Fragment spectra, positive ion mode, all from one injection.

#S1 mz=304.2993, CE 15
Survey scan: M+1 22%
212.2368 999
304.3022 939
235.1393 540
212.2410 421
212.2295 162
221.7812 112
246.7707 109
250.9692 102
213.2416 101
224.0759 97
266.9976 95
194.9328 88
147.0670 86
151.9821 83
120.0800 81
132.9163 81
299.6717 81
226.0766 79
[M]+ of C21H38N; a weak lead is Benzododecinium, CCCCCCCCCCCC[N+](C)(C)Cc1ccccc1 or something close to it. It comes off at 4 s.

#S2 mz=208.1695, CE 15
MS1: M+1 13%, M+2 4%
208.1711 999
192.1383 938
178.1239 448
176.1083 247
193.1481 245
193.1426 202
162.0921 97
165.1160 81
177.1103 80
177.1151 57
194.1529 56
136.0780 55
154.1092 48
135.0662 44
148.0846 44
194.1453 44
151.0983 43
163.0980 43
Ion formula probably C13H22NO+. Another ion of the same compound would help confirm this. (p = 0.60). It comes off at 6 s.
Peak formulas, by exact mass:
  178.1239 = C11H16NO+
  192.1383 = C12H18NO+
  208.1711 = C13H22NO+ (precursor)

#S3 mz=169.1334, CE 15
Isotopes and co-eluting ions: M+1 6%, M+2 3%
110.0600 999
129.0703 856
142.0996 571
Ion formula probably C9H17N2O+. This scan alone may not settle the call. Some main peaks are unassigned, so the spectrum may be mixed. It comes off at 14 s.

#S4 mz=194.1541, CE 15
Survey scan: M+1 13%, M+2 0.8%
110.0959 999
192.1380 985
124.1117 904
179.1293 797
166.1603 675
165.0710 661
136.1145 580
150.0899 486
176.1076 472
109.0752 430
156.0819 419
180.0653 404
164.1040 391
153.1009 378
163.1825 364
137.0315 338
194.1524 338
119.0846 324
Ion formula probably C12H20NO+. It comes off at 16 s.

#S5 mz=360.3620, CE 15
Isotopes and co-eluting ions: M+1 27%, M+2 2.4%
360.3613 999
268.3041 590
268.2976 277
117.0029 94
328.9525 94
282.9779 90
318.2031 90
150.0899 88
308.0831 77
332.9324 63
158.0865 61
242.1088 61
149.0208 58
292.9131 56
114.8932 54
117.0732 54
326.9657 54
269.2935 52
Ion formula probably C25H46N+. It comes off at 28 s.

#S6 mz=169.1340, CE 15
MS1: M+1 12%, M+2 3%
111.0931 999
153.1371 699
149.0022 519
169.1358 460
Ion formula probably C9H17N2O+. This scan alone may not settle the call. It comes off at 29 s.

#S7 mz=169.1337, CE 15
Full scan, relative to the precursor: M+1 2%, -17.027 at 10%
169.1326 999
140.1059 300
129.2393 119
Ion formula probably C9H17N2O+. This scan alone may not settle the call. It comes off at 45 s.

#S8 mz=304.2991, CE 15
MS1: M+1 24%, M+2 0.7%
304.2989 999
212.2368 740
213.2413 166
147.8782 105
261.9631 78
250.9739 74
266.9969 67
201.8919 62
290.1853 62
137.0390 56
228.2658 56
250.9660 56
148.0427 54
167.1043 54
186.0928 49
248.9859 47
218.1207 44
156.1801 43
[M]+ of C21H38N; a weak lead is Benzododecinium, CCCCCCCCCCCC[N+](C)(C)Cc1ccccc1 or something close to it. (p = 0.57). It comes off at 52 s.
Structure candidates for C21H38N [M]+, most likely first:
  Benzododecinium, CCCCCCCCCCCC[N+](C)(C)Cc1ccccc1 (57%)
  none of these (43%)
Peak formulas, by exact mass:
  212.2368 = C14H30N+
  304.2989 = C21H38N+ (precursor)

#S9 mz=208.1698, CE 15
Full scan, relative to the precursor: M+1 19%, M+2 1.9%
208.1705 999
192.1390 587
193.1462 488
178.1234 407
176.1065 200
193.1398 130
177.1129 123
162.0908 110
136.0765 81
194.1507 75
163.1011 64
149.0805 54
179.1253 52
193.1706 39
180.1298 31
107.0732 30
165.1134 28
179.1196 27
Ranked ion formulas (unconfirmed): C13H22NO+ 0.44. Fragments with one fitting formula: 136.0765 C8H10NO+. It comes off at 54 s.

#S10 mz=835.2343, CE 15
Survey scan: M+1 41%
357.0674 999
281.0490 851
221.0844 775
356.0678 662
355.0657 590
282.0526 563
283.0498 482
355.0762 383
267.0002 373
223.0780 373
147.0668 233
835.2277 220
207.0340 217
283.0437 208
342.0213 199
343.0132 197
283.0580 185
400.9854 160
Reads as siloxane background ion. (p = 0.95). It comes off at 61 s.

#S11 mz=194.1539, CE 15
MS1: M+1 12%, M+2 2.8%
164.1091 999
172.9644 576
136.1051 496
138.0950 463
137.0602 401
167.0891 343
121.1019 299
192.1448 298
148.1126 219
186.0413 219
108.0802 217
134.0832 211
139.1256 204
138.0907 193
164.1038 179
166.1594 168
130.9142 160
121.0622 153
Ion formula probably C12H20NO+. This scan alone may not settle the call. Some main peaks are unassigned, so the spectrum may be mixed. It comes off at 62 s.

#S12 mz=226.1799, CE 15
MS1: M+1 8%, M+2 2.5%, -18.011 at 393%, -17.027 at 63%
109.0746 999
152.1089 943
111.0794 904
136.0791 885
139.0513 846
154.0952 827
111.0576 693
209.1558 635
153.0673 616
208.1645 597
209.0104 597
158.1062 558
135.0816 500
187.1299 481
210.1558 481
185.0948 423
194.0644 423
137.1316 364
Ion formula probably C13H24NO2+. This scan alone may not settle the call. Some main peaks are unassigned, so the spectrum may be mixed. It comes off at 62 s.

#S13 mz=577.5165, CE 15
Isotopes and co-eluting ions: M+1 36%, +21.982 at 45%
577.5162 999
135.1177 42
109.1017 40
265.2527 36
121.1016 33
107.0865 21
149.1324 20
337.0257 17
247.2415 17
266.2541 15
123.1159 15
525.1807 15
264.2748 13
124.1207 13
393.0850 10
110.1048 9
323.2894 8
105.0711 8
Ion formula probably C37H69O4+. It comes off at 74 s.
Peak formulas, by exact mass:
  105.0711 = C8H9+
  107.0865 = C8H11+
  109.1017 = C8H13+
  121.1016 = C9H13+
  123.1159 = C9H15+
  135.1177 = C10H15+
  149.1324 = C11H17+
  247.2415 = C18H31+
  265.2527 = C18H33O+
  577.5162 = C37H69O4+ (precursor)

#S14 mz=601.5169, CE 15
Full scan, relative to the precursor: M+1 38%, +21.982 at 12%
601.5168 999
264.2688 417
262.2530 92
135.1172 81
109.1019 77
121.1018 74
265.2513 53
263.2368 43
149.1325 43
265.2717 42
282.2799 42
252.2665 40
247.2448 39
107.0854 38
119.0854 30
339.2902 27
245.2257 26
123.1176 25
Ranked ion formulas (unconfirmed): C34H69N2O6+ 0.13. Fragments with one fitting formula: 149.1325 C11H17+, 135.1172 C10H15+, 123.1176 C9H15+, 121.1018 C9H13+, 119.0854 C9H11+, 109.1019 C8H13+, 107.0854 C8H11+. It comes off at 74 s.

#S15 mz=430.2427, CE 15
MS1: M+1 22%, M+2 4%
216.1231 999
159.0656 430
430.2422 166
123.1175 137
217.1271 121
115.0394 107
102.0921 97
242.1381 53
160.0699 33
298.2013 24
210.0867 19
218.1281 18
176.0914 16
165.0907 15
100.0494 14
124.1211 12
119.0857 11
Tentatively COC(=O)CCC(=O)OCCN1C(C)(C)CC(OC(=O)CCC(=O)OC)CC1(C)C (C21H35NO8, [M+H]+). (p = 0.53). It comes off at 76 s.
Structure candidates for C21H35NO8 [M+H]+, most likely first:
  COC(=O)CCC(=O)OCCN1C(C)(C)CC(OC(=O)CCC(=O)OC)CC1(C)C (53%)
  none of these (47%)
Peak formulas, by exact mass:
  102.0921 = C5H12NO+
  115.0394 = C5H7O3+
  123.1175 = C9H15+
  159.0656 = C7H11O4+
  216.1231 = C10H18NO4+
  242.1381 = C12H20NO4+
  430.2422 = C21H36NO8+ (precursor)

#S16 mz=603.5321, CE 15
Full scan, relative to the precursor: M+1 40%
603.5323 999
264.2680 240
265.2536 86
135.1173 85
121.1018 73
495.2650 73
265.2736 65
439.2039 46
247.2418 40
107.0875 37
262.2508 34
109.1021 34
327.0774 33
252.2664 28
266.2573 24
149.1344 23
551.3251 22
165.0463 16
Fragments with one fitting formula: 135.1173 C10H15+, 121.1018 C9H13+, 109.1021 C8H13+. It comes off at 77 s.

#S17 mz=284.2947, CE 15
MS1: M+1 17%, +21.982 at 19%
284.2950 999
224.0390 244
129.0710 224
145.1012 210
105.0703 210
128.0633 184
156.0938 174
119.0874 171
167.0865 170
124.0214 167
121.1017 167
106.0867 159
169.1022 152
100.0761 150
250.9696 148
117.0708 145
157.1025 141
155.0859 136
Ion formula probably C18H38NO+. This spectrum alone may not be enough to confirm it. It comes off at 79 s.

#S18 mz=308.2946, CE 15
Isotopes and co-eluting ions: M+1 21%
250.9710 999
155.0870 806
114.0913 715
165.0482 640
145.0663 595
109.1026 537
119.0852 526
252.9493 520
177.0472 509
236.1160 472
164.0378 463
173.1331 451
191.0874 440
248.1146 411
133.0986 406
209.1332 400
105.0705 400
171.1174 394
Ion formula probably C20H38NO+. This scan alone may not settle the call. Some main peaks are unassigned, so the spectrum may be mixed. It comes off at 79 s.

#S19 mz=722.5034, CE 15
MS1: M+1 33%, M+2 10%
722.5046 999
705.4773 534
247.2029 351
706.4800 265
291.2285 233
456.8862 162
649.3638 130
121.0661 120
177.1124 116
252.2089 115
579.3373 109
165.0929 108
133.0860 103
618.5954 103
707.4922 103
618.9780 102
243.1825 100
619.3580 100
Ion formula probably C37H72NO12+. It comes off at 85 s.

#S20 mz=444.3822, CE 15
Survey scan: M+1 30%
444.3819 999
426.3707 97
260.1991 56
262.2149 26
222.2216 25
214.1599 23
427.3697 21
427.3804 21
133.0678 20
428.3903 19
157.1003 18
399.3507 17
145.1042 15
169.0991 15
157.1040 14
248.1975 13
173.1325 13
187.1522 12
Ion formula probably C29H50NO2+. It comes off at 86 s.

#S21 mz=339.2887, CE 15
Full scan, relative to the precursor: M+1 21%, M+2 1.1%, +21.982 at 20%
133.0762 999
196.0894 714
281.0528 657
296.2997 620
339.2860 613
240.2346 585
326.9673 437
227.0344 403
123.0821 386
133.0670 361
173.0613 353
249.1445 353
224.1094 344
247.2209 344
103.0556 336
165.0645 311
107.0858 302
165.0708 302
Fragments with one fitting formula: 133.0762 C8H9N2+, 107.0858 C8H11+. It comes off at 86 s.

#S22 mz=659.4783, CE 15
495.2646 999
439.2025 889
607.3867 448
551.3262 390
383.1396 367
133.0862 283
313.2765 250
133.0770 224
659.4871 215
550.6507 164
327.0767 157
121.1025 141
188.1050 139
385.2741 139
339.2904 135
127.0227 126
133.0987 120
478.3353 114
Fragments with one fitting formula: 121.1025 C9H13+. The spectrum may be mixed. It comes off at 91 s.

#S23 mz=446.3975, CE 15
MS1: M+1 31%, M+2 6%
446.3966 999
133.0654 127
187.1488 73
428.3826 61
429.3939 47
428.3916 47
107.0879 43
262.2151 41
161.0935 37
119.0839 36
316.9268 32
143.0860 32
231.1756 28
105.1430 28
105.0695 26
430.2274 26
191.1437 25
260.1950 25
Ion formula probably C29H52NO2+. It comes off at 92 s.

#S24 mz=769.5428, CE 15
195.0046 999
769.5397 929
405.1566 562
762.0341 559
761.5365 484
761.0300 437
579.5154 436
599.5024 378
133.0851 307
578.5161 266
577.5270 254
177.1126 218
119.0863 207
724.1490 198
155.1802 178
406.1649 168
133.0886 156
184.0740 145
Fragments with one fitting formula: 155.1802 C11H23+, 119.0863 C9H11+. The spectrum may be mixed. It comes off at 94 s.

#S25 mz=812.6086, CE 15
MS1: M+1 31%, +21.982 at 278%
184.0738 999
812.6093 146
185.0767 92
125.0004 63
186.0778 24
[M+H]+ of PC 38:3, C46H86NO8P. This scan alone may not settle the call. (p = 0.93). It comes off at 104 s.
Peak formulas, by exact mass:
  125.0004 = C2H6O4P+
  184.0738 = C5H15NO4P+

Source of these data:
Mass spectrometer: Waters SYNAPT G2-S
